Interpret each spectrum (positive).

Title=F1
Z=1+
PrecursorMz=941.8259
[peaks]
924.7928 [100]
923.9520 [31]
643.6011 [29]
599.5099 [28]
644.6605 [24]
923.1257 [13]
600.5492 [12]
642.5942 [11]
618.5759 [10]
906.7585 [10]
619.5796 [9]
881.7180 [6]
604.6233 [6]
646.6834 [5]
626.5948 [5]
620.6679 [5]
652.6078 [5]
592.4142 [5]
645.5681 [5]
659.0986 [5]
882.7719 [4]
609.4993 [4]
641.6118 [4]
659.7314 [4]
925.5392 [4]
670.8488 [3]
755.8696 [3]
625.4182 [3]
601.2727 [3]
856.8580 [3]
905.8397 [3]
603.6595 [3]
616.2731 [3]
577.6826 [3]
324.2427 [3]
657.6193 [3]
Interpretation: Ion formula probably C59H109N2O6+. Another ion of the same compound would help confirm this. Elutes at 1671 s.

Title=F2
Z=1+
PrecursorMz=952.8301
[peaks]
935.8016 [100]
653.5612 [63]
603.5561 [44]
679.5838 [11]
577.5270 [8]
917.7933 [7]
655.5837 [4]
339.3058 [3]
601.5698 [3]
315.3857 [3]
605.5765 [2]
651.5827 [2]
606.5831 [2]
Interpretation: Ion formula C61H110NO6+; adduct and structure open. This scan alone may not settle the call. Elutes at 1673 s.

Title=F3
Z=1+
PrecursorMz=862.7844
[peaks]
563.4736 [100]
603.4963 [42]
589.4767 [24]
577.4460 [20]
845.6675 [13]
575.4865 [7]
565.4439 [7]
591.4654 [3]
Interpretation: Ion formula C54H104NO6+; adduct and structure open. This scan alone may not settle the call. Some main peaks are unassigned, so the spectrum may be mixed. Elutes at 1672 s.

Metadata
Source: Homo sapiens
Mass spectrometer: LTQ Velos ETD
Run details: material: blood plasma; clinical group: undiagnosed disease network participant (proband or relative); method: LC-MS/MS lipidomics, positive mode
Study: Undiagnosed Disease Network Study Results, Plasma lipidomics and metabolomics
